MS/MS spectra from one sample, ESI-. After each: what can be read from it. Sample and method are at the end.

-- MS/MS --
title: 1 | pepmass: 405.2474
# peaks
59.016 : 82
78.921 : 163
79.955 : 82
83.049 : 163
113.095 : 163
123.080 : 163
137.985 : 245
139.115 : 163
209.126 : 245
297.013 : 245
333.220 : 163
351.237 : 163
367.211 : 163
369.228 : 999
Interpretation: Mass differences fit 2 H2O to 369.228. Small ions: 139.115 C9H15O-, 59.016 C2H3O2-. RT 2.7 min.

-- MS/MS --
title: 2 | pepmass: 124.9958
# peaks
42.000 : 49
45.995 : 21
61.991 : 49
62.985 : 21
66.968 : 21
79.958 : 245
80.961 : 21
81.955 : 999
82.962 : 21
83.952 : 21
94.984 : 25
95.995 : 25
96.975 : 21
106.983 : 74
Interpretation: Likely inorganic or metal-containing ion. (p = 0.80). RT 2.5 min.

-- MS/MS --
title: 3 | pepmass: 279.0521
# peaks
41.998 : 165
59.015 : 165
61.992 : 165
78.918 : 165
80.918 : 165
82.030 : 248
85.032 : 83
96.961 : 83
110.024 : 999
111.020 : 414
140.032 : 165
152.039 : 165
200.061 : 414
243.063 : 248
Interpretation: Small ions: 85.032 C4H5O2-, 59.015 C2H3O2-. Ranked ion formulas (unconfirmed): C13H12ClN2O3-, score 0.09. RT 2.5 min.

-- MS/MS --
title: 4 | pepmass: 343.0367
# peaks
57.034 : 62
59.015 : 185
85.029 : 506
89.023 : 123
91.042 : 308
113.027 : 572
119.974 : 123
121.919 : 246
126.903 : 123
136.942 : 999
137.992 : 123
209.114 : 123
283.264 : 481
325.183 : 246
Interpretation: Small ions: 113.027 C5H5O3-, 59.015 C2H3O2-, 57.034 C3H5O-. Possible markers: 113.027 (hexuronic acid or hexose fragment). RT 2.5 min.

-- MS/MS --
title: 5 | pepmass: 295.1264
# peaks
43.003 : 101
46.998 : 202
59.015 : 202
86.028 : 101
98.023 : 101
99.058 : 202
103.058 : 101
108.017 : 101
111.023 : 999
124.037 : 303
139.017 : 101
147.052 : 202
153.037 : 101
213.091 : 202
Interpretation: Small ions: 99.058 C4H7N2O-, 59.015 C2H3O2-. RT 2.8 min.

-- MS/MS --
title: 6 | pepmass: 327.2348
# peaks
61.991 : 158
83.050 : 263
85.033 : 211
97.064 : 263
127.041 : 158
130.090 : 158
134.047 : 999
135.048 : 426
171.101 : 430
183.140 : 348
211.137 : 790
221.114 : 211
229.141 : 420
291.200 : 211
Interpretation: Unassigned. RT 2.7 min.

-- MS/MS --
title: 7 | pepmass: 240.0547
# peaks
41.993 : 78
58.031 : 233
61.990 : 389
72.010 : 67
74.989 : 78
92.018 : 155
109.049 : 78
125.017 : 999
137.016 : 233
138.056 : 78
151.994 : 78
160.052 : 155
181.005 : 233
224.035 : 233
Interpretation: Small ions: 72.010 C2H2NO2-, 58.031 C2H4NO-. Ranked ion formulas (unconfirmed): C7H14NO6S-, score 0.10. RT 2.6 min.

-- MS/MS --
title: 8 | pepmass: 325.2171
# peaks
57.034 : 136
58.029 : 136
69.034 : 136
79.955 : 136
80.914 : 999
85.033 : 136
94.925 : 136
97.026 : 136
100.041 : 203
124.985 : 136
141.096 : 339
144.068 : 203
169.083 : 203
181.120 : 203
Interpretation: Small ions: 144.068 C6H10NO3-, 58.029 C2H4NO-, 57.034 C3H5O-. RT 2.7 min.

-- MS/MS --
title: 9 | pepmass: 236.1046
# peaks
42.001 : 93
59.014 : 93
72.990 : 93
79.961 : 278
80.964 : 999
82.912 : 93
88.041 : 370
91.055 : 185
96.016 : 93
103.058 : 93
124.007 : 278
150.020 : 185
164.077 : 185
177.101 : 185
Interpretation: Small ions: 88.041 C3H6NO2-, 59.014 C2H3O2-. RT 2.7 min.

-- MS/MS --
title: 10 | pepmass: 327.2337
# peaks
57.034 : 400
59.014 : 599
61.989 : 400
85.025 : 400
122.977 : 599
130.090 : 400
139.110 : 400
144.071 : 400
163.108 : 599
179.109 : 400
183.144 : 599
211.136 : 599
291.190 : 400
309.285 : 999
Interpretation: Small ions: 59.014 C2H3O2-, 57.034 C3H5O-. RT 2.5 min.

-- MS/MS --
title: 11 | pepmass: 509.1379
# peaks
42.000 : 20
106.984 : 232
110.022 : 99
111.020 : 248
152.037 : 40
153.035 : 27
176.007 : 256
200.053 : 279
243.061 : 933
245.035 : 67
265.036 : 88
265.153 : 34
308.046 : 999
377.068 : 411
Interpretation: Ranked ion formulas (unconfirmed): C22H25N2O12-, score 0.15. RT 2.6 min.

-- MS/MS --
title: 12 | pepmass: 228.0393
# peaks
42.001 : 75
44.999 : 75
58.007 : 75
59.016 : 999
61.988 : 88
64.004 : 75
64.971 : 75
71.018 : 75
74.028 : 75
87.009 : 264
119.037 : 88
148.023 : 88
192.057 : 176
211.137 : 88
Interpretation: Small ions: 87.009 C3H3O3-, 59.016 C2H3O2-. RT 2.7 min.

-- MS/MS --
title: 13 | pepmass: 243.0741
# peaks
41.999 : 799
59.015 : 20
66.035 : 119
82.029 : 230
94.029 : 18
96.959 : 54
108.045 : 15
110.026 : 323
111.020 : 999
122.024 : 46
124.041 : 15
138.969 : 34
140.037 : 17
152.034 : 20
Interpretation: Small ions: 110.026 C5H4NO2-. Ranked ion formulas (unconfirmed): C6H16N2O6P-, score 0.13. RT 2.5 min.

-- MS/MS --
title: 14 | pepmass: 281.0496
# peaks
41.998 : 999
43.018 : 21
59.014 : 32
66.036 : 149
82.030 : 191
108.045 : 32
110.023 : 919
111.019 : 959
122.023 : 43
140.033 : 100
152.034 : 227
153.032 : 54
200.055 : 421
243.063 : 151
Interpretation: Mass differences fit C2H8NO4P to 140.033. Small ions: 66.036 C4H4N-. RT 2.6 min.

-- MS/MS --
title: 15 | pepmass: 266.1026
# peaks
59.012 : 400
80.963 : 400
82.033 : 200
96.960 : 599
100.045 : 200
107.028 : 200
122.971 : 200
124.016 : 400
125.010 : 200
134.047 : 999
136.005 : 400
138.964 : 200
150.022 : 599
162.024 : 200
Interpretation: No annotation. RT 2.7 min.

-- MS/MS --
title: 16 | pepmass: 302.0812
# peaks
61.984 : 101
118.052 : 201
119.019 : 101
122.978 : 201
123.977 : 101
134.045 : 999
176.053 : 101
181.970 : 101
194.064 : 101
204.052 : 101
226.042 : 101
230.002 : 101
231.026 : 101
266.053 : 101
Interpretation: Small ions: 118.052 C4H8NO3-. Ranked ion formulas (unconfirmed): C11H16N3O5S-, score 0.14. RT 2.7 min.

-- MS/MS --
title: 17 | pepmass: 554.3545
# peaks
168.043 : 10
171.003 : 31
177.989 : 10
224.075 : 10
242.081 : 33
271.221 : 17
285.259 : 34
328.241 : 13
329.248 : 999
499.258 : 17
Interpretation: No confident match or formula. RT 2.7 min.

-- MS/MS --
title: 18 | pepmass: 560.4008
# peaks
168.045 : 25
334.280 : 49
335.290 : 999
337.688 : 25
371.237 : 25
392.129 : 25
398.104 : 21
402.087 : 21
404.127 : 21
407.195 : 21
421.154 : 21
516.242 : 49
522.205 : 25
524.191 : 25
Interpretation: Ranked ion formulas (unconfirmed): C30H59NO6P-, score 0.15. RT 2.7 min.

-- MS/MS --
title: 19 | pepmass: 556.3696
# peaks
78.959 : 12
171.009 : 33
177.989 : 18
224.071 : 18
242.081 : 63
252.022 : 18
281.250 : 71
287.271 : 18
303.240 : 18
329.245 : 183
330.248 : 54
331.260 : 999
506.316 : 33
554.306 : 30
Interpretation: Not annotated. RT 2.7 min.

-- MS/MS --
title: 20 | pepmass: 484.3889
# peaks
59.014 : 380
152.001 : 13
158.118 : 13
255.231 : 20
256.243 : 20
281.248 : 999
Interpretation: Small ions: 59.014 C2H3O2-. Ranked ion formulas (unconfirmed): C30H50N3O2-, score 0.24. RT 2.6 min.

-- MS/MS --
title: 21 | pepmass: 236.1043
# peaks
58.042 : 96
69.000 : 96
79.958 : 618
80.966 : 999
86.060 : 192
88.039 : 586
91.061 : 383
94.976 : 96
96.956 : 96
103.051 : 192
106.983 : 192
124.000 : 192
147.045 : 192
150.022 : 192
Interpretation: Small ions: 103.051 C3H7N2O2-. RT 2.8 min.

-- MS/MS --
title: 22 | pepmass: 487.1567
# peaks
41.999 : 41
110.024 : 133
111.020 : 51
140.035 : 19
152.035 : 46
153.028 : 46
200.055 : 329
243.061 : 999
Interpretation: Ranked ion formulas (unconfirmed): C20H27N2O12-, score 0.17. RT 2.6 min.

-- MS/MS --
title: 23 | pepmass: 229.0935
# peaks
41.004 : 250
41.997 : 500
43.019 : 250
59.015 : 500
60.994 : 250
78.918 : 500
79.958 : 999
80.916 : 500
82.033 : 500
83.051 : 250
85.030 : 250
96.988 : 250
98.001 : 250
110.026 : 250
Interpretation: Small ions: 110.026 C5H4NO2-, 59.015 C2H3O2-. RT 2.5 min.

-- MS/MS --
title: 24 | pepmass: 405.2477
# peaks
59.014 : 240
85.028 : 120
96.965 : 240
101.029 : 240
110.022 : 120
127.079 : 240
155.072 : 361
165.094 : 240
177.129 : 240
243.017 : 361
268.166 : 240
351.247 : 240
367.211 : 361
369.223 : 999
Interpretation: Small ions: 127.079 C7H11O2-, 59.014 C2H3O2-. RT 2.8 min.

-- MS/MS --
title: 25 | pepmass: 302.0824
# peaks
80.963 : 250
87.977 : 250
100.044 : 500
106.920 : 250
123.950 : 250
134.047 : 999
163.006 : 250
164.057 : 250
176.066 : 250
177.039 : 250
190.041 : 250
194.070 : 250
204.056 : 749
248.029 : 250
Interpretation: No confident match or formula. RT 2.7 min.

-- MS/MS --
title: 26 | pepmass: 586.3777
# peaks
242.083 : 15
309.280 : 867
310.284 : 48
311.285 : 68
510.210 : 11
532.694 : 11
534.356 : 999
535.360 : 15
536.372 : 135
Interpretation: Ranked ion formulas (unconfirmed): C31H58NO5P2-, score 0.20. RT 2.7 min.

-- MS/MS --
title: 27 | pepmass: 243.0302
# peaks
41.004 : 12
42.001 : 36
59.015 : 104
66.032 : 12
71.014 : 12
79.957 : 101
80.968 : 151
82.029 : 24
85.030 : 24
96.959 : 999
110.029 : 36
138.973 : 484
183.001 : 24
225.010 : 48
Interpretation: Likely inorganic or metal-containing ion. (p = 0.80). RT 2.8 min.

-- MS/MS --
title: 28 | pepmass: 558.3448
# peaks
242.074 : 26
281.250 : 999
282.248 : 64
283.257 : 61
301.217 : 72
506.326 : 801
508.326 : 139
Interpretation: Ranked ion formulas (unconfirmed): C29H54NO5P2-, score 0.09. RT 2.8 min.

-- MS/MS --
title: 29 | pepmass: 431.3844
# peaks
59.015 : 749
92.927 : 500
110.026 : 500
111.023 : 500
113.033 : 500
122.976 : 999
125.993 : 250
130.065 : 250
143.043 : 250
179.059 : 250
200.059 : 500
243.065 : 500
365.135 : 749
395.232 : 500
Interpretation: Small ions: 110.026 C5H4NO2-, 59.015 C2H3O2-. RT 2.6 min.

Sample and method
Species: Haliotis discus hannai
Instrument: ABI Sciex 5600 TripleTOF
Preparation in this study: Hepatopancreas of three pooled abalones ground in liquid nitrogen, extracted with methanol:acetonitrile:water 2:2:1, dried and reconstituted; HILIC UHPLC (BEH Amide) on TripleTOF 6600, positive and negative mode.
Material: hepatopancreas
Acclimation: 30 °C for 62 days
Treatment: 31 °C acute heat for 3 hours
Method: negative ion mode, HILIC
Sample: chromatography: HILIC; Acquity UPLC BEH Amide (100 x 2.1mm, 1.7µm)
Study: Metabolomics Adaptation of Juvenile Pacific Abalone Haliotis discus hannai to Heat Stress
